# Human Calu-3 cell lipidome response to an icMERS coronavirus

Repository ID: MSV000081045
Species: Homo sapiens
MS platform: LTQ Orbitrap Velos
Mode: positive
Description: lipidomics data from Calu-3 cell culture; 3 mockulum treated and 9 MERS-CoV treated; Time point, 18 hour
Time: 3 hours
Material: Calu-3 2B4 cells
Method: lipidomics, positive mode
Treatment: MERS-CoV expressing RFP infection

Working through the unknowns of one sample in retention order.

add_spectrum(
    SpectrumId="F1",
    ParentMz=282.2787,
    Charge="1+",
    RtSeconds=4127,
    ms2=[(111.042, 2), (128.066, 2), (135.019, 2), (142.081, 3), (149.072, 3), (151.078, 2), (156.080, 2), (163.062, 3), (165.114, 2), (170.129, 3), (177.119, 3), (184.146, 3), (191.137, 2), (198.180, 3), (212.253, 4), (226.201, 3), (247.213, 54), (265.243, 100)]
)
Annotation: Ion formula probably C18H36NO+. This scan alone may not settle the call. Much of the strong signal is not assigned to this ion.

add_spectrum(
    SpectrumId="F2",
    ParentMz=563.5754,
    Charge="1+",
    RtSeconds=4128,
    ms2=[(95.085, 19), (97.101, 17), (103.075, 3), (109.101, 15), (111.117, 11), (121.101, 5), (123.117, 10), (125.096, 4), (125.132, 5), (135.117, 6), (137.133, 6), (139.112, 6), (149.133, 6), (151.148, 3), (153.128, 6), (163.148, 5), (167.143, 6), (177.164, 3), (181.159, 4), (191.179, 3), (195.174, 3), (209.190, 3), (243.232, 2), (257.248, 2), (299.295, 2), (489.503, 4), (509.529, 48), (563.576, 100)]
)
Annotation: Ion formula probably C38H75O2+. This scan alone may not settle the call. (p = 0.79).
Peak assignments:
  95.085 C7H11+
  97.101 C7H13+
  103.075 C5H11O2+
  109.101 C8H13+
  111.117 C8H15+
  121.101 C9H13+
  123.117 C9H15+
  125.096 C8H13O+
  125.132 C9H17+
  135.117 C10H15+
  137.133 C10H17+
  139.112 C9H15O+
  149.133 C11H17+
  151.148 C11H19+
  153.128 C10H17O+
  163.148 C12H19+
  167.143 C11H19O+
  177.164 C13H21+
  181.159 C12H21O+
  191.179 C14H23+
  195.174 C13H23O+
  209.190 C14H25O+
  243.232 C15H31O2+
  257.248 C16H33O2+
  299.295 C19H39O2+
  489.503 C34H65O+ (C4H10O lost)
  509.529 C34H69O2+ (C4H6 lost)
  563.576 precursor

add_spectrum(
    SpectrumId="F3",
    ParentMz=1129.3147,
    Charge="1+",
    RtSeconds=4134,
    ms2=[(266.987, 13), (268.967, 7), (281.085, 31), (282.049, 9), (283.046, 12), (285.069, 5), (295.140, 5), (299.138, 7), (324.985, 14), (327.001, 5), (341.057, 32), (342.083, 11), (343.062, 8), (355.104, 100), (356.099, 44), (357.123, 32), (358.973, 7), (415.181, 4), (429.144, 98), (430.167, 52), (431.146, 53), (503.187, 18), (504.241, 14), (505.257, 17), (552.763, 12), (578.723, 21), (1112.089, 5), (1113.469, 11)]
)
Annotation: Likely siloxane background ion. This scan alone may not settle the call. (p = 0.93)

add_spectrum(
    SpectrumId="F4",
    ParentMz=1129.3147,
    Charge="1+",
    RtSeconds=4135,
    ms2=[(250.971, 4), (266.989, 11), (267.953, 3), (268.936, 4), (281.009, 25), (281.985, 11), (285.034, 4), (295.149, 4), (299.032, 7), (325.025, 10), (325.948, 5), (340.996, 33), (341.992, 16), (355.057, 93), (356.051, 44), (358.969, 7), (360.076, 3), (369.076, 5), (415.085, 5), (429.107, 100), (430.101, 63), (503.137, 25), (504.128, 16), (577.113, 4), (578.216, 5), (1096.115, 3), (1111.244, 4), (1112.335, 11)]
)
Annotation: Likely siloxane background ion. This scan alone may not settle the call. (p = 0.93)

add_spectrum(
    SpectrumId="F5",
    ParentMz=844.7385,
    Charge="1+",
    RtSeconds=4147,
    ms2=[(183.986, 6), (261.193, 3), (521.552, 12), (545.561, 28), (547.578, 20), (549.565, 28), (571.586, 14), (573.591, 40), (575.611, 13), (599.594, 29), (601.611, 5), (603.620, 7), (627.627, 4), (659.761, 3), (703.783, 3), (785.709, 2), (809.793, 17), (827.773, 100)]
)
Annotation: Ion formula probably C53H98NO6+.

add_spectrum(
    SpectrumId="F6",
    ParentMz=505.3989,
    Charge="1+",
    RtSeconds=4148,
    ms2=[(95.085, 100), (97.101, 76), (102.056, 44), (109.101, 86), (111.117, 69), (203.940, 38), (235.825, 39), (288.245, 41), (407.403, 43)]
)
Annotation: Ion formula probably C30H53N2O4+. This scan alone may not settle the call. (p = 0.71).
Peak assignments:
  95.085 C7H11+
  97.101 C7H13+
  109.101 C8H13+
  111.117 C8H15+
  288.245 C20H32O+•

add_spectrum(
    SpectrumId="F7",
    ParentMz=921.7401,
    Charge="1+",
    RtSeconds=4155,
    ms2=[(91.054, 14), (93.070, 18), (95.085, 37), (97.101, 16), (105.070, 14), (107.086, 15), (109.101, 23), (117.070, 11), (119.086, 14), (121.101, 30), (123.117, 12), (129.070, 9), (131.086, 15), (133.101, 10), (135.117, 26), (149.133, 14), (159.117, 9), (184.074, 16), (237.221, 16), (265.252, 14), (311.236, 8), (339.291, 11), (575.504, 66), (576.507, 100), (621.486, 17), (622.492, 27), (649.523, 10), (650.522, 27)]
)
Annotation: Fragments with one fitting formula: 159.117 C12H15+, 149.133 C11H17+, 135.117 C10H15+, 133.101 C10H13+, 131.086 C10H11+, 129.070 C10H9+, 123.117 C9H15+, 121.101 C9H13+, 119.086 C9H11+, 117.070 C9H9+, 109.101 C8H13+, 107.086 C8H11+, 105.070 C8H9+, 97.101 C7H13+, 95.085 C7H11+, 93.070 C7H9+, 91.054 C7H7+. Formula: undetermined. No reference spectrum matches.

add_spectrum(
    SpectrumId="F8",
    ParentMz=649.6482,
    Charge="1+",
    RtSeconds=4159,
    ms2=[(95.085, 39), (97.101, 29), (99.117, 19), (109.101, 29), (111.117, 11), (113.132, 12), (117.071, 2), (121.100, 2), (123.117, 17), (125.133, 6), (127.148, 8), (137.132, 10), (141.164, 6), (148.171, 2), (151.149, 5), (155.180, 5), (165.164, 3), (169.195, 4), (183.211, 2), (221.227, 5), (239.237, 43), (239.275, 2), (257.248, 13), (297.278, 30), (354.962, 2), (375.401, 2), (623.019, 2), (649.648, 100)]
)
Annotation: Ion formula probably C43H85O3+. This ion alone may not settle the call. (p = 0.59).
Peak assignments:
  95.085 C7H11+
  97.101 C7H13+
  99.117 C7H15+
  109.101 C8H13+
  111.117 C8H15+
  113.132 C8H17+
  123.117 C9H15+
  125.133 C9H17+
  127.148 C9H19+
  137.132 C10H17+
  141.164 C10H21+
  151.149 C11H19+
  155.180 C11H23+
  165.164 C12H21+
  169.195 C12H25+
  183.211 C13H27+
  221.227 C16H29+
  239.237 C16H31O+
  257.248 C16H33O2+
  297.278 C19H37O2+
  649.648 precursor

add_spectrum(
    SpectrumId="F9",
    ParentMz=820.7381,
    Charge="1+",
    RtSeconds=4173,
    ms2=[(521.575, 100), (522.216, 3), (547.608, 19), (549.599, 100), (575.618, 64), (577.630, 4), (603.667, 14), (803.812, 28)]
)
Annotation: Ion formula probably C51H98NO6+. This scan alone may not settle the call.

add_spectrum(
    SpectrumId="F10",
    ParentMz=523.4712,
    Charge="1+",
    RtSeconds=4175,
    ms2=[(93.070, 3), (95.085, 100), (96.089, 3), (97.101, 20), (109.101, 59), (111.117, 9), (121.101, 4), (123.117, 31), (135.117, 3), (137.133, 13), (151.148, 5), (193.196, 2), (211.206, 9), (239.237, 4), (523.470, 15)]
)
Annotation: Ion formula probably C33H63O4+.
Peak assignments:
  95.085 C7H11+
  97.101 C7H13+
  109.101 C8H13+
  111.117 C8H15+
  123.117 C9H15+
  137.133 C10H17+
  151.148 C11H19+
  211.206 C14H27O+
  239.237 C16H31O+
  523.470 precursor

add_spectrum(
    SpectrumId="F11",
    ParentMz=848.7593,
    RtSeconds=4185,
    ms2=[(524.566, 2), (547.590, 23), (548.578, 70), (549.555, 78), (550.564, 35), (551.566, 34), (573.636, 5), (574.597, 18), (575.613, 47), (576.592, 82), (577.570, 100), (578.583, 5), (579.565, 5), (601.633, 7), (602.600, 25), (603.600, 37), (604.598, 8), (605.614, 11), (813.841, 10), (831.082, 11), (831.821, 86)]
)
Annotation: Ion formula probably C53H100NO6+. The selected precursor is its M+2 isotope peak.

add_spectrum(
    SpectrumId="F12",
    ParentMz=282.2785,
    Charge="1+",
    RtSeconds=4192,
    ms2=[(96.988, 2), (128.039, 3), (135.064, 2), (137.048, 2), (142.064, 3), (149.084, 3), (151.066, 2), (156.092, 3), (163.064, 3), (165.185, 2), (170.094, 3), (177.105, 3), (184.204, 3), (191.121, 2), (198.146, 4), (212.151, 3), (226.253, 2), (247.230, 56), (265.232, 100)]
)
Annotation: Ion formula probably C18H36NO+. Much of the strong signal is not assigned to this ion.

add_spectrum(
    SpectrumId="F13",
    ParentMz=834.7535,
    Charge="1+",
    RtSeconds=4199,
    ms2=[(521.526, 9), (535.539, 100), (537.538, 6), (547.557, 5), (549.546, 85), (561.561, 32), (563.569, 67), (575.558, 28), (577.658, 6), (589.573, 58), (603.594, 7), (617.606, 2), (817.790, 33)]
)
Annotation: Ion formula probably C52H100NO6+.

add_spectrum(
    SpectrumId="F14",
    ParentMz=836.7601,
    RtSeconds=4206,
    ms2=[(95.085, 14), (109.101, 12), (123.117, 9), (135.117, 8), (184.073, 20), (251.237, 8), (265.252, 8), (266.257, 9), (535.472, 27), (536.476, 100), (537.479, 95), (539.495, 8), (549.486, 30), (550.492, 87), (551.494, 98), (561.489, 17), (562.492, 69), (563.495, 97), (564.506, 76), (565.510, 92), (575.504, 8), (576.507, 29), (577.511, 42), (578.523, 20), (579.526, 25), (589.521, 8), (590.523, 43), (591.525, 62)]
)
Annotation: Ion formula probably C52H100NO6+. The selected precursor is its M+2 isotope peak.

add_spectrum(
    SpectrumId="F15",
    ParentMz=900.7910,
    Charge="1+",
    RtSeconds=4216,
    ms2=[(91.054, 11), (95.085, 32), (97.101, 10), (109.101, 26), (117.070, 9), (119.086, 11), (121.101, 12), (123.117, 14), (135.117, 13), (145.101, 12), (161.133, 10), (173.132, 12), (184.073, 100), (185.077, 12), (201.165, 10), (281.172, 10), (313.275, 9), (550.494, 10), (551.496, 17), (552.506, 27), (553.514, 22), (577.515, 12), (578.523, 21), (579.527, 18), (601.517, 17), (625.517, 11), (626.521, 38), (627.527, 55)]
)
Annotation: Fragments with one fitting formula: 173.132 C13H17+, 161.133 C12H17+, 145.101 C11H13+, 135.117 C10H15+, 123.117 C9H15+, 121.101 C9H13+, 119.086 C9H11+, 117.070 C9H9+, 109.101 C8H13+, 97.101 C7H13+, 95.085 C7H11+, 91.054 C7H7+. Formula: undetermined. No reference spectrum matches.
